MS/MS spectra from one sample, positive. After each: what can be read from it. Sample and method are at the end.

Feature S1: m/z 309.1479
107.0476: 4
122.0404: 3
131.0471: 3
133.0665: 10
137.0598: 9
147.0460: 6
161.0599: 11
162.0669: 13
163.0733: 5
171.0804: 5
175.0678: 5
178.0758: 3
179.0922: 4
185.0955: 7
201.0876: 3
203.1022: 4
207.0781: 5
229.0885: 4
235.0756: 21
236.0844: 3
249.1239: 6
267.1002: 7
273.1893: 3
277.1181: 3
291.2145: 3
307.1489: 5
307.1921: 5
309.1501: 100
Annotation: Precursor loses C3H6 to 267.1002. Low-mass fragments fit 137.0598 C8H9O2+. Formula: undetermined. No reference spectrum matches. tR 4.6 min.

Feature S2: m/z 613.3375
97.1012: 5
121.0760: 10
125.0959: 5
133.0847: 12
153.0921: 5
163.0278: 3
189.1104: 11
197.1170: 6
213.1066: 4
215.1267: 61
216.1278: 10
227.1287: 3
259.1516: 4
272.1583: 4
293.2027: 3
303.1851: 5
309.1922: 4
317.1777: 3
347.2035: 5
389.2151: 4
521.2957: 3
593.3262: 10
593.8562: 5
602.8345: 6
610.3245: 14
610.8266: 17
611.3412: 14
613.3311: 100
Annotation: Low-mass fragments fit 125.0959 C8H13O+, 121.0760 C7H9N2+, 97.1012 C7H13+. Formula: undetermined. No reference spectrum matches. tR 4.6 min.

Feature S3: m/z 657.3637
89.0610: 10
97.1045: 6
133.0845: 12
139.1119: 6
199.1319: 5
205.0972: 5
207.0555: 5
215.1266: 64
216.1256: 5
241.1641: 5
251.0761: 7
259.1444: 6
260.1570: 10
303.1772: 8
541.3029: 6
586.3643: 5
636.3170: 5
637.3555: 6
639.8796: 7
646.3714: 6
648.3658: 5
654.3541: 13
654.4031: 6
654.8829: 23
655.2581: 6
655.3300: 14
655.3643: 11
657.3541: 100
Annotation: Low-mass fragments fit 139.1119 C9H15O+. Formula: undetermined. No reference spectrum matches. tR 4.6 min.

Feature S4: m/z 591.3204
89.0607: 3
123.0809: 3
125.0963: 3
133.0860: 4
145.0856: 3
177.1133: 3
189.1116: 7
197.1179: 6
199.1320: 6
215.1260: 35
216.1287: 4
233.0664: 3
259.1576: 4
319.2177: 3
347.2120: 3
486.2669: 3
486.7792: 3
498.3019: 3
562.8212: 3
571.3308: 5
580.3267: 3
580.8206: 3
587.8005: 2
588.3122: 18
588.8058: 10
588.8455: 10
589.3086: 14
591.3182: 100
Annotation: Low-mass fragments fit 145.0856 C7H13O3+, 133.0860 C6H13O3+, 125.0963 C8H13O+, 123.0809 C8H11O+. Formula: undetermined. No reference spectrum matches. tR 4.6 min.

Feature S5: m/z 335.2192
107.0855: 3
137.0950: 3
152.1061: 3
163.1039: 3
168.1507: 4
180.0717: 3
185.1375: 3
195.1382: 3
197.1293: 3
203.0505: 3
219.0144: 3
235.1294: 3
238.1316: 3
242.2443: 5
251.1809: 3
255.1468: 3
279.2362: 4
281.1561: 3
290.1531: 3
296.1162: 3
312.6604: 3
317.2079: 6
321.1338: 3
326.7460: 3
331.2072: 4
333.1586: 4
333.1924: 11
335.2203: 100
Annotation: Ion formula probably C18H32NaO4+. This scan alone may not settle the call. tR 4.7 min.

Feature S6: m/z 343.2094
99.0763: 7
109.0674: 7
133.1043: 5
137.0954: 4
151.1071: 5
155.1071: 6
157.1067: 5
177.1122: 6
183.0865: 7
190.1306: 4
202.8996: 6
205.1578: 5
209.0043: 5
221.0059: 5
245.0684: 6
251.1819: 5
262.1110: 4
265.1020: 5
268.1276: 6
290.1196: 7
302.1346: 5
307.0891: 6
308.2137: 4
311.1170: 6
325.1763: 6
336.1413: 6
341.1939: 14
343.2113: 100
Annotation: Low-mass fragments fit 151.1071 C5H15N2O3+. Formula: undetermined. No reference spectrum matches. tR 4.7 min.

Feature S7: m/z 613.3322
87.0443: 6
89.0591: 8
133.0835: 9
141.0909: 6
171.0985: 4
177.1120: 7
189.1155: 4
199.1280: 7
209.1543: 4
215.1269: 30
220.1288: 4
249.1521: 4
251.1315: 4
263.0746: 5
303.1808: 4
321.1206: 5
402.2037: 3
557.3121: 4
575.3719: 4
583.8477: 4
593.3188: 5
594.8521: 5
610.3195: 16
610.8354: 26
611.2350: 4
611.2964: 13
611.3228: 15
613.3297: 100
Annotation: Low-mass fragments fit 141.0909 C8H13O2+, 89.0591 C4H9O2+, 87.0443 C4H7O2+. Possible markers: 89.0591 (polyethylene glycol unit). Formula: undetermined. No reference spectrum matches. tR 4.6 min.

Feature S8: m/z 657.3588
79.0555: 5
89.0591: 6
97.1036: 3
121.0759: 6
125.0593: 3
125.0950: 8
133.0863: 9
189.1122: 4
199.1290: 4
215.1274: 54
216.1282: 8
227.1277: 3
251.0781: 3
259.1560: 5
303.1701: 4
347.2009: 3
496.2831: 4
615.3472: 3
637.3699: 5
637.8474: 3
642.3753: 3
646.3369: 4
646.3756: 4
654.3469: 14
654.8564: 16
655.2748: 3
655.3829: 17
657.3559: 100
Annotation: Ion formula probably C35H54NaO10+. This scan alone may not settle the call. Confidence 0.75. tR 4.6 min.
Fragment ions: 125.0593: C7H9O2+; 125.0950: C8H13O+; 189.1122: C9H17O4+; 215.1274: C11H19O4+; 227.1277: C12H19O4+; 303.1701: C20H24NaO+; 347.2009: C24H27O2+; 615.3472: C33H52NaO9+ (loss of C2H2O); 657.3559: C35H54NaO10+ (precursor)

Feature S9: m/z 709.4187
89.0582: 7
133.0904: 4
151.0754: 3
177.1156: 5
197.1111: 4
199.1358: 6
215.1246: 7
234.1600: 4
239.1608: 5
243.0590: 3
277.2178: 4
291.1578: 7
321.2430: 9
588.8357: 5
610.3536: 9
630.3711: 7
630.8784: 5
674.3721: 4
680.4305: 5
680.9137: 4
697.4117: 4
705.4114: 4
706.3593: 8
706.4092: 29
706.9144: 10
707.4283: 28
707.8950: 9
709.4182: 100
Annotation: Low-mass fragments fit 151.0754 C9H11O2+. Formula: undetermined. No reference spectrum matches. tR 4.5 min.

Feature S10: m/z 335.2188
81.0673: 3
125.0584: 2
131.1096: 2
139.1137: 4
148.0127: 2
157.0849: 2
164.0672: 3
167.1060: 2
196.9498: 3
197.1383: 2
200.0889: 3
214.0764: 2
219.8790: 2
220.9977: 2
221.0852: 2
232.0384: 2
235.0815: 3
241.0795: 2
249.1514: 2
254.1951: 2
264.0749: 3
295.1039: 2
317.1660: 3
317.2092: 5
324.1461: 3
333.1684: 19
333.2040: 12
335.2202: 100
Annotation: Ion formula probably C18H32NaO4+. tR 4.7 min.

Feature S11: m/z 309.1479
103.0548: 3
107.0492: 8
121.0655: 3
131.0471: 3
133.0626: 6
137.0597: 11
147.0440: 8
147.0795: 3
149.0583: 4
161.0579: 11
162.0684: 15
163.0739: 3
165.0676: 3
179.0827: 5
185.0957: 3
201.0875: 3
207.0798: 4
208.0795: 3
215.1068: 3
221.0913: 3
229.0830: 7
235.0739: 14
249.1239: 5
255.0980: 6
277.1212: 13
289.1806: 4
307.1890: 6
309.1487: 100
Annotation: Composition C20H21O3+; not identified further. This scan alone may not settle the call. tR 4.6 min.

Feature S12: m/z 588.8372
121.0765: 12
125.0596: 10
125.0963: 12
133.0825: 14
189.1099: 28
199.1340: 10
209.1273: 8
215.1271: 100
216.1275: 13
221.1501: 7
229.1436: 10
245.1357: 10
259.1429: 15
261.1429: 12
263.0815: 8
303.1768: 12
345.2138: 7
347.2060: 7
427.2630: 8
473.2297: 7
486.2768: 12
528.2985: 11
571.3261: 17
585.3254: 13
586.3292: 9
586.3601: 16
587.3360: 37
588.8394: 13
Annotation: Low-mass fragments fit 125.0963 C8H13O+, 125.0596 C7H9O2+. Formula: undetermined. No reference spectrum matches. tR 4.6 min.

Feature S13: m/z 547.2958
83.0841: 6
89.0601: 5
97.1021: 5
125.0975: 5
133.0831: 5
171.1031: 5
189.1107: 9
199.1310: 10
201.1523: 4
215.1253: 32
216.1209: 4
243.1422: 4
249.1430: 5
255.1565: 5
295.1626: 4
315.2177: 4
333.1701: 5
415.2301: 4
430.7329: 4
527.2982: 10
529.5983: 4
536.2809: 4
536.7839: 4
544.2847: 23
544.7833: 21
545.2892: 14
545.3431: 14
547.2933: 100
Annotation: Low-mass fragments fit 89.0601 C4H9O2+. Formula: undetermined. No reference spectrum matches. tR 4.5 min.

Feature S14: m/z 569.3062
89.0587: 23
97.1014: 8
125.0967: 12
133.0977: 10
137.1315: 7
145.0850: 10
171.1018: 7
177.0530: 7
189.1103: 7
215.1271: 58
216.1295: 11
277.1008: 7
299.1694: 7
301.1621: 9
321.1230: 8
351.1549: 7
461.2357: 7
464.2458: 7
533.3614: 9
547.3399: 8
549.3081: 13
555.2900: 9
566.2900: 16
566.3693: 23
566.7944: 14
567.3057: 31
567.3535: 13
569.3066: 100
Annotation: Low-mass fragments fit 171.1018 C9H15O3+, 137.1315 C10H17+, 97.1014 C7H13+. Formula: undetermined. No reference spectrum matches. tR 4.5 min.

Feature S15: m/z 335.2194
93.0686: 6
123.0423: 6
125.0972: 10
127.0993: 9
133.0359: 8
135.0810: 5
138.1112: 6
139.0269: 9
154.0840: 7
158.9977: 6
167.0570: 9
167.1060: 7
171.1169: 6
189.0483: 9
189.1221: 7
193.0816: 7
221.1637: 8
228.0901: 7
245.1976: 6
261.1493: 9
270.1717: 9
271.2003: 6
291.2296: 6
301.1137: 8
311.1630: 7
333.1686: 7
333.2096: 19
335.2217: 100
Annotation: Precursor loses CO2 to 291.2296. Formula: undetermined. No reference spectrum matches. tR 4.5 min.

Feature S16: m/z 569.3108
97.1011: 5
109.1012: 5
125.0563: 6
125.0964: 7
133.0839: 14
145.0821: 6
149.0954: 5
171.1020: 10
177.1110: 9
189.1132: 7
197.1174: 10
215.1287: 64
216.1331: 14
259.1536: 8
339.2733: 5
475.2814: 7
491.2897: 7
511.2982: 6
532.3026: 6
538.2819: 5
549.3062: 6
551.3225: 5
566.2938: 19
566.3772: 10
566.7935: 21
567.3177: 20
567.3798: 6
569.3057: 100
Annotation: Low-mass fragments fit 171.1020 C9H15O3+, 125.0964 C8H13O+, 109.1012 C8H13+, 97.1011 C7H13+. Formula: undetermined. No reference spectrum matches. tR 4.6 min.

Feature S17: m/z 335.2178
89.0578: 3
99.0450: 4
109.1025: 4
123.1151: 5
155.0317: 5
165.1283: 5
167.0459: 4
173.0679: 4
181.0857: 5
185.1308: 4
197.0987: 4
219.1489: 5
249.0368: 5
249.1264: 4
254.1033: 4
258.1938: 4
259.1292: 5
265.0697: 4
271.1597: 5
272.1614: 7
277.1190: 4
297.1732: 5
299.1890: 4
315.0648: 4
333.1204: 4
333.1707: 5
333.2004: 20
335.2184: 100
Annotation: Ion formula probably C18H32NaO4+. This scan alone may not settle the call. tR 4.5 min.

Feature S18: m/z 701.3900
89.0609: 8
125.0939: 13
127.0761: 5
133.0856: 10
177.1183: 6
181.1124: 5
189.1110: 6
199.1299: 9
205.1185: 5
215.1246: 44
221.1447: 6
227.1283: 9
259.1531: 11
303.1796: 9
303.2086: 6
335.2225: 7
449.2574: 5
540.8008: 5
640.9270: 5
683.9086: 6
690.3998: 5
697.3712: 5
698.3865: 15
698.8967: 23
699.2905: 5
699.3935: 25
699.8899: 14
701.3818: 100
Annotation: Low-mass fragments fit 133.0856 C6H13O3+. Possible markers: 133.0856 (polyethylene glycol unit). Formula: undetermined. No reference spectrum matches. tR 4.6 min.

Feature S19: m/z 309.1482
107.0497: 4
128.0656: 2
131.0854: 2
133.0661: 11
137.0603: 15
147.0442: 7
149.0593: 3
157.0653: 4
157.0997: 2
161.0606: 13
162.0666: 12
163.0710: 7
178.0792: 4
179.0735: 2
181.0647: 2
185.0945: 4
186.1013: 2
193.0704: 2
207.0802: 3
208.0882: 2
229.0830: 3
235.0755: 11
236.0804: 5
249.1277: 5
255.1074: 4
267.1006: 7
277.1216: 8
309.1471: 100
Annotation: Composition C20H21O3+; not identified further. This scan alone may not settle the call. Confidence 0.94. tR 4.6 min.
Fragment ions: 107.0497: C7H7O+; 131.0854: C10H11+; 137.0603: C8H9O2+; 147.0442: C9H7O2+; 149.0593: C9H9O2+; 157.0653: C11H9O+; 162.0666: C10H10O2+•; 181.0647: C13H9O+; 207.0802: C15H11O+; 208.0882: C15H12O+•; 235.0755: C16H11O2+ (loss of C4H10O); 249.1277: C18H17O+ (loss of C2H4O2); 267.1006: C17H15O3+ (loss of C3H6); 277.1216: C19H17O2+ (loss of CH4O); 309.1471: C20H21O3+ (precursor)
